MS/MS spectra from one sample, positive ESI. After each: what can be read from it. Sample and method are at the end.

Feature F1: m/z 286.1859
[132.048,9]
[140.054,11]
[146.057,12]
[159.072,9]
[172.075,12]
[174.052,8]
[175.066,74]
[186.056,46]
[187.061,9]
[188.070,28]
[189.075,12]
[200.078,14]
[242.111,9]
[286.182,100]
Likely calcium adduct ion: CaC17H28N+. A better scan would help confirm this. RT 415 s.

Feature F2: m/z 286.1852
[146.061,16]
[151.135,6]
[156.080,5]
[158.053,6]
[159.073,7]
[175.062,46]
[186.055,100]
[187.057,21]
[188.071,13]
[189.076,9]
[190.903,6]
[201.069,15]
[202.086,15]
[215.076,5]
Likely calcium adduct ion: CaC15H29NNa+. A better scan would help confirm this. RT 417 s.

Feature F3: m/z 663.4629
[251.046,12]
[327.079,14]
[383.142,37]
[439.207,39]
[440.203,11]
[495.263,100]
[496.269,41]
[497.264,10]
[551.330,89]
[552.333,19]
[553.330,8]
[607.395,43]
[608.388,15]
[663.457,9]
[M+H]+ of C42H63O4P, probably Tris(2,4-di-tert-butylphenyl)phosphate, CC(C)(C)c1ccc(OP(=O)(Oc2ccc(C(C)(C)C)cc2C(C)(C)C)Oc2ccc(C(C)(C)C)cc2C(C)(C)C)c(C(C)(C)C)c1. Likely class: Organic phosphoric acids and derivatives. RT 418 s.
Peak formulas, by exact mass: 663.457 = C42H64O4P+ precursor; 607.395 = C38H56O4P+ (loss of C4H8); 551.330 = C34H48O4P+; 495.263 = C30H40O4P+; 439.207 = C26H32O4P+; 383.142 = C22H24O4P+; 251.046 = C12H12O4P+
Candidates for C42H63O4P [M+H]+, with the chance of each: 0.83 Tris(2,4-di-tert-butylphenyl)phosphate, CC(C)(C)c1ccc(OP(=O)(Oc2ccc(C(C)(C)C)cc2C(C)(C)C)Oc2ccc(C(C)(C)C)cc2C(C)(C)C)c(C(C)(C)C)c1; 0.17 other

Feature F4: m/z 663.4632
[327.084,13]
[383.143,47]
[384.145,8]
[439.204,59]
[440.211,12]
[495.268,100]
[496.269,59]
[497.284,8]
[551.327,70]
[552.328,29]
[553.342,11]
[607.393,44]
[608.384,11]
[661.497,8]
[M+H]+ of C42H63O4P, probably Tris(2,4-di-tert-butylphenyl)phosphate, CC(C)(C)c1ccc(OP(=O)(Oc2ccc(C(C)(C)C)cc2C(C)(C)C)Oc2ccc(C(C)(C)C)cc2C(C)(C)C)c(C(C)(C)C)c1. Likely class: Organic phosphoric acids and derivatives. RT 419 s.
Peak formulas, by exact mass: 607.393 = C38H56O4P+ (loss of C4H8); 553.342 = C34H50O4P+; 551.327 = C34H48O4P+; 497.284 = C30H42O4P+; 495.268 = C30H40O4P+; 439.204 = C26H32O4P+; 383.143 = C22H24O4P+
Candidates for C42H63O4P [M+H]+, with the chance of each: 0.82 Tris(2,4-di-tert-butylphenyl)phosphate, CC(C)(C)c1ccc(OP(=O)(Oc2ccc(C(C)(C)C)cc2C(C)(C)C)Oc2ccc(C(C)(C)C)cc2C(C)(C)C)c(C(C)(C)C)c1; 0.18 other

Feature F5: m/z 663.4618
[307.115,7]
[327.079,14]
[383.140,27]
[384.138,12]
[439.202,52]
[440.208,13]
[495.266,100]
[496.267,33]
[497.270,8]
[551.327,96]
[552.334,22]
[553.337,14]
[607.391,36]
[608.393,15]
[M+H]+ of C42H63O4P, probably Tris(2,4-di-tert-butylphenyl)phosphate, CC(C)(C)c1ccc(OP(=O)(Oc2ccc(C(C)(C)C)cc2C(C)(C)C)Oc2ccc(C(C)(C)C)cc2C(C)(C)C)c(C(C)(C)C)c1. Likely class: Organic phosphoric acids and derivatives. RT 421 s.
Peak formulas, by exact mass: 607.391 = C38H56O4P+ (loss of C4H8); 551.327 = C34H48O4P+; 495.266 = C30H40O4P+; 439.202 = C26H32O4P+; 383.140 = C22H24O4P+; 307.115 = C23H15O+
Candidates for C42H63O4P [M+H]+, with the chance of each: 0.83 Tris(2,4-di-tert-butylphenyl)phosphate, CC(C)(C)c1ccc(OP(=O)(Oc2ccc(C(C)(C)C)cc2C(C)(C)C)Oc2ccc(C(C)(C)C)cc2C(C)(C)C)c(C(C)(C)C)c1; 0.17 other

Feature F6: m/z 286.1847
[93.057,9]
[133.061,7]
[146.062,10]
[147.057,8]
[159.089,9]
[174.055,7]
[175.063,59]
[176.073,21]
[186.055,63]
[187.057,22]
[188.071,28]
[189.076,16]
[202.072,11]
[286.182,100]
Likely calcium adduct ion: CaC15H29NNa+. RT 422 s.

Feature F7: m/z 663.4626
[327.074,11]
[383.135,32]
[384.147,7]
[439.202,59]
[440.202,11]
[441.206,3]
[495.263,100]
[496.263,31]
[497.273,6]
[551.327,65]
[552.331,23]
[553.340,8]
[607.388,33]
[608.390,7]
[M+H]+ of C42H63O4P, probably Tris(2,4-di-tert-butylphenyl)phosphate, CC(C)(C)c1ccc(OP(=O)(Oc2ccc(C(C)(C)C)cc2C(C)(C)C)Oc2ccc(C(C)(C)C)cc2C(C)(C)C)c(C(C)(C)C)c1. Likely class: Organic phosphoric acids and derivatives. RT 430 s.
Peak formulas, by exact mass: 607.388 = C38H56O4P+ (loss of C4H8); 553.340 = C34H50O4P+; 551.327 = C34H48O4P+; 495.263 = C30H40O4P+; 439.202 = C26H32O4P+
Candidates for C42H63O4P [M+H]+, with the chance of each: 0.84 Tris(2,4-di-tert-butylphenyl)phosphate, CC(C)(C)c1ccc(OP(=O)(Oc2ccc(C(C)(C)C)cc2C(C)(C)C)Oc2ccc(C(C)(C)C)cc2C(C)(C)C)c(C(C)(C)C)c1; 0.16 other

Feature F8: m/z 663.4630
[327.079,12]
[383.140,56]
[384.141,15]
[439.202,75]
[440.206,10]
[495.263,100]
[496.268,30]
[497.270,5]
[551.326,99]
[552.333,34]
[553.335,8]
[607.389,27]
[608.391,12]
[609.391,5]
Best ion formula, uncertain: C42H64O4P+. A better scan would help confirm this. RT 432 s.
Peak formulas, by exact mass: 607.389 = C38H56O4P+ (loss of C4H8); 551.326 = C34H48O4P+; 495.263 = C30H40O4P+; 439.202 = C26H32O4P+; 383.140 = C22H24O4P+
Candidates for C42H63O4P [M+H]+, with the chance of each: 0.37 Tris(2,4-di-tert-butylphenyl)phosphate, CC(C)(C)c1ccc(OP(=O)(Oc2ccc(C(C)(C)C)cc2C(C)(C)C)Oc2ccc(C(C)(C)C)cc2C(C)(C)C)c(C(C)(C)C)c1; 0.05 tris(2,6-ditert-butylphenyl) phosphate, CC(C)(C)c1cccc(C(C)(C)C)c1OP(=O)(Oc1c(C(C)(C)C)cccc1C(C)(C)C)Oc1c(C(C)(C)C)cccc1C(C)(C)C; 0.58 other

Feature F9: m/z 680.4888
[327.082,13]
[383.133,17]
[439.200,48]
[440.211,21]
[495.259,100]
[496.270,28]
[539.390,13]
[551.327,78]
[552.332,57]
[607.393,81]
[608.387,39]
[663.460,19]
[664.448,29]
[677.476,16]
Best ion formula, uncertain: C42H67NO4P+. Likely class: Organic phosphoric acids and derivatives. RT 434 s.
Peak formulas, by exact mass: 664.448 = C41H63NO4P+ (loss of CH4); 663.460 = C42H64O4P+ (loss of NH3); 608.387 = C37H55NO4P+ (loss of C5H12); 607.393 = C38H56O4P+ (loss of C4H11N); 551.327 = C34H48O4P+; 439.200 = C26H32O4P+

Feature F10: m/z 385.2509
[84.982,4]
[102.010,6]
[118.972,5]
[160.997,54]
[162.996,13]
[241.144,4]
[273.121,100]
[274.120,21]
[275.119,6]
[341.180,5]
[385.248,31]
Best ion formula, uncertain: C19H37N4S2+. A better scan would help confirm this. RT 436 s.
Peak formulas, by exact mass: 385.248 = C19H37N4S2+ precursor; 341.180 = C16H29N4S2+ (loss of C3H8); 273.121 = C11H21N4S2+; 118.972 = C2H3N2S2+
Candidates for C19H36N4S2 [M+H]+, with the chance of each: 0.11 6-(dioctylamino)-1H-1,3,5-triazine-2,4-dithione, CCCCCCCCN(CCCCCCCC)c1nc(=S)[nH]c(=S)[nH]1; 0.05 4,6-bis(octylsulfanyl)-1,3,5-triazin-2-amine, CCCCCCCCSc1nc(N)nc(SCCCCCCCC)n1; 0.04 6-[bis(2-ethylhexyl)amino]-1H-1,3,5-triazine-2,4-dithione, CCCCC(CC)CN(CC(CC)CCCC)c1nc(=S)[nH]c(=S)[nH]1; 0.80 other

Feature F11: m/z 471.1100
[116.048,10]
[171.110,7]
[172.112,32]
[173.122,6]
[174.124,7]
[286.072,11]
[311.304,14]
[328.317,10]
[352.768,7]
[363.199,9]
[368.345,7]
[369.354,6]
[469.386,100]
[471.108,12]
Best ion formula, uncertain: C26H16N4NaO4+. This ion alone may not settle the call. Some main peaks are unassigned, so the spectrum may be mixed. RT 436 s.

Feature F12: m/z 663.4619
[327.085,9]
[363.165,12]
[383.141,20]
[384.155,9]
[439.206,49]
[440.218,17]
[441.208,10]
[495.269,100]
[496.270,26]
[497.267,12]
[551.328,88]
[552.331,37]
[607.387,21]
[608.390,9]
[M+H]+ of C42H63O4P, probably Tris(2,4-di-tert-butylphenyl)phosphate, CC(C)(C)c1ccc(OP(=O)(Oc2ccc(C(C)(C)C)cc2C(C)(C)C)Oc2ccc(C(C)(C)C)cc2C(C)(C)C)c(C(C)(C)C)c1. Likely class: Organic phosphoric acids and derivatives. RT 438 s.
Peak formulas, by exact mass: 607.387 = C38H56O4P+ (loss of C4H8); 551.328 = C34H48O4P+; 495.269 = C30H40O4P+; 439.206 = C26H32O4P+; 383.141 = C22H24O4P+
Candidates for C42H63O4P [M+H]+, with the chance of each: 0.82 Tris(2,4-di-tert-butylphenyl)phosphate, CC(C)(C)c1ccc(OP(=O)(Oc2ccc(C(C)(C)C)cc2C(C)(C)C)Oc2ccc(C(C)(C)C)cc2C(C)(C)C)c(C(C)(C)C)c1; 0.18 other

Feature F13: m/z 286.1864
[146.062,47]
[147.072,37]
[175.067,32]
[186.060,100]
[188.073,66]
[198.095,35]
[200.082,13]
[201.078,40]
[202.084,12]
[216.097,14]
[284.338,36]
Likely calcium adduct ion: CaC17H28N+. A better scan would help confirm this. RT 439 s.

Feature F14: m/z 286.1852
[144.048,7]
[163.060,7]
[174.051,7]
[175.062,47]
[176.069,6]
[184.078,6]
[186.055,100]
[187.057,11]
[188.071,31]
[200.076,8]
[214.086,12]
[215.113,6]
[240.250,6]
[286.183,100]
Likely calcium adduct ion: CaC15H29NNa+. RT 440 s.

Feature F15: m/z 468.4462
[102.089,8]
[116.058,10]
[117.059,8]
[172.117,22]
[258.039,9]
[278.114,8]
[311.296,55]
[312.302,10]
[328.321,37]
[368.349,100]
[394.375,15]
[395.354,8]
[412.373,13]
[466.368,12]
Tentatively CCCCCCCCCCCCCCCCCC(=O)OCCN1C(C)(C)CC(O)CC1(C)C or a related isomer (C29H57NO3, [M+H]+). RT 441 s.
Peak formulas, by exact mass: 395.354 = C25H47O3+ (loss of C4H11N); 368.349 = C23H46NO2+; 328.321 = C20H42NO2+; 311.296 = C20H39O2+
Candidates for C29H57NO3 [M+H]+, with the chance of each: 0.59 CCCCCCCCCCCCCCCCCC(=O)OCCN1C(C)(C)CC(O)CC1(C)C; 0.41 other

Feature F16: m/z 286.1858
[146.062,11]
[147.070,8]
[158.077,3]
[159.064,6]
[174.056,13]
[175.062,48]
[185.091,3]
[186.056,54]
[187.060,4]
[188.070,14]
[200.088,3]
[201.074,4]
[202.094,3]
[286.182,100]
Likely calcium adduct ion: CaC15H29NNa+. RT 442 s.

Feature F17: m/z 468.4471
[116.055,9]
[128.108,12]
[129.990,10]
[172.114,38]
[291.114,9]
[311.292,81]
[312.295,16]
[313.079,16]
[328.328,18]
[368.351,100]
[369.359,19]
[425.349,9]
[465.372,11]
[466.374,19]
Tentatively CCCCCCCCCCCCCCCCCC(=O)OCCN1C(C)(C)CC(O)CC1(C)C or a related isomer (C29H57NO3, [M+H]+). A better scan would help confirm this. RT 443 s.
Peak formulas, by exact mass: 368.351 = C23H46NO2+; 311.292 = C20H39O2+; 128.108 = C7H14NO+
Candidates for C29H57NO3 [M+H]+, with the chance of each: 0.58 CCCCCCCCCCCCCCCCCC(=O)OCCN1C(C)(C)CC(O)CC1(C)C; 0.42 other

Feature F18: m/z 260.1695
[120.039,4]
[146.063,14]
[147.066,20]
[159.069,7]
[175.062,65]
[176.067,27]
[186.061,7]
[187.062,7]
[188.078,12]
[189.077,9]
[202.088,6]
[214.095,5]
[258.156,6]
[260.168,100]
Likely calcium adduct ion: CaC15H26N+. A better scan would help confirm this. RT 444 s.

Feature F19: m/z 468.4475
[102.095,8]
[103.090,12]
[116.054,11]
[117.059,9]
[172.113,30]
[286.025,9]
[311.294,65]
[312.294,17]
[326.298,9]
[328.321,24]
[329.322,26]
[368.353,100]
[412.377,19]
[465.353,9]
Tentatively CCCCCCCCCCCCCCCCCC(=O)OCCN1C(C)(C)CC(O)CC1(C)C or a related isomer (C29H57NO3, [M+H]+). A better scan would help confirm this. RT 444 s.
Peak formulas, by exact mass: 412.377 = C25H50NO3+ (loss of C4H8); 368.353 = C23H46NO2+; 328.321 = C20H42NO2+; 311.294 = C20H39O2+
Candidates for C29H57NO3 [M+H]+, with the chance of each: 0.57 CCCCCCCCCCCCCCCCCC(=O)OCCN1C(C)(C)CC(O)CC1(C)C; 0.43 other

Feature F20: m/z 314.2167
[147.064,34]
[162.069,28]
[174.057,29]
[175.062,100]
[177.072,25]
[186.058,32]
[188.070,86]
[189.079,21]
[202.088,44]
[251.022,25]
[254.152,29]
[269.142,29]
Likely metal adduct ion. A better scan would help confirm this. RT 445 s.

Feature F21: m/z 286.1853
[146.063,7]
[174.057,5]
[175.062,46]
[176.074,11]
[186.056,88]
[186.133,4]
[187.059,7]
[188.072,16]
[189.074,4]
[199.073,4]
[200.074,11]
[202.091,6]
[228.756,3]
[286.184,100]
Likely calcium adduct ion: CaC15H29NNa+. RT 448 s.

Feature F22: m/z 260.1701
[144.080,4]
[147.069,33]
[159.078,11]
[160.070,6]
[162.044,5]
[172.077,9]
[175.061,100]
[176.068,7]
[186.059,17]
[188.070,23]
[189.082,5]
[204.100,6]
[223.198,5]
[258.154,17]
Likely calcium adduct ion: CaC15H26N+. A better scan would help confirm this. RT 450 s.

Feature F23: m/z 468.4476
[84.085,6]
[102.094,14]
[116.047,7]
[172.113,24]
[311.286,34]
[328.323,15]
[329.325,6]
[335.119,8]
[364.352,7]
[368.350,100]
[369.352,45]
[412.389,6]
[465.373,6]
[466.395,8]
Best ion formula, uncertain: C29H58NO3+. A better scan would help confirm this. RT 451 s.
Peak formulas, by exact mass: 368.350 = C23H46NO2+; 328.323 = C20H42NO2+

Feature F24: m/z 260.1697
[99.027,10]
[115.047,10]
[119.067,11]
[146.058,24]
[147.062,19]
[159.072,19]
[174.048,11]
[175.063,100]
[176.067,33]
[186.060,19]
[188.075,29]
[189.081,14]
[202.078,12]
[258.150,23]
Likely calcium adduct ion: CaC15H26N+. A better scan would help confirm this. RT 453 s.

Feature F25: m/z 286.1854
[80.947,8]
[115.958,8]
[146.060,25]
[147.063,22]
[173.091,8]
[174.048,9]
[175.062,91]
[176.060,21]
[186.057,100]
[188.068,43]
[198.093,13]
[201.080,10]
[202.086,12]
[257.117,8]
Likely calcium adduct ion: CaC15H29NNa+. RT 453 s.

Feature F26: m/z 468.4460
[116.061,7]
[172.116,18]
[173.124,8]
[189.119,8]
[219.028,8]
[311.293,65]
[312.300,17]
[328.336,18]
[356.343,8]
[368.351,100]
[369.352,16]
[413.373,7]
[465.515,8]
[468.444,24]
Tentatively CCCCCCCCCCCCCCCCCC(=O)OCCN1C(C)(C)CC(O)CC1(C)C or a related isomer (C29H57NO3, [M+H]+). Likely class: Fatty Acyls. A better scan would help confirm this. RT 453 s.
Peak formulas, by exact mass: 468.444 = C29H58NO3+ precursor; 368.351 = C23H46NO2+; 311.293 = C20H39O2+
Candidates for C29H57NO3 [M+H]+, with the chance of each: 0.70 CCCCCCCCCCCCCCCCCC(=O)OCCN1C(C)(C)CC(O)CC1(C)C; 0.30 other

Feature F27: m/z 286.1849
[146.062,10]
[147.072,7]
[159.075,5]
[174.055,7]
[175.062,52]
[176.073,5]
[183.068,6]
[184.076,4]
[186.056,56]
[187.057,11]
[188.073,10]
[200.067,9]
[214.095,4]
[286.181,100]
Likely calcium adduct ion: CaC17H28N+. RT 459 s.

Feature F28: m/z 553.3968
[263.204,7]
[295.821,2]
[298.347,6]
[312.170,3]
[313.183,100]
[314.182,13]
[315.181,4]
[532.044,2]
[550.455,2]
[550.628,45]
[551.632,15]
Best ion formula, uncertain: C30H58NaO5S+. A better scan would help confirm this. RT 459 s.
Peak formulas, by exact mass: 263.204 = C14H31O2S+
Candidates for C30H58O5S [M+Na]+, with the chance of each: 0.24 Didodecyl 3,3'-sulphinylbispropionate, CCCCCCCCCCCCOC(=O)CC[S+]([O-])CCC(=O)OCCCCCCCCCCCC; 0.76 other

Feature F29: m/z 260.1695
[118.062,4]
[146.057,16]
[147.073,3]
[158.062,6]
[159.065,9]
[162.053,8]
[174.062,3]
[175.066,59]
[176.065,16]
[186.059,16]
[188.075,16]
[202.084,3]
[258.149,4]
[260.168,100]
Likely calcium adduct ion: CaC15H26N+. A better scan would help confirm this. RT 461 s.

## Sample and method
Sample origin: Pseudomonas aeruginosa
Acquired on: microTOF LC
Run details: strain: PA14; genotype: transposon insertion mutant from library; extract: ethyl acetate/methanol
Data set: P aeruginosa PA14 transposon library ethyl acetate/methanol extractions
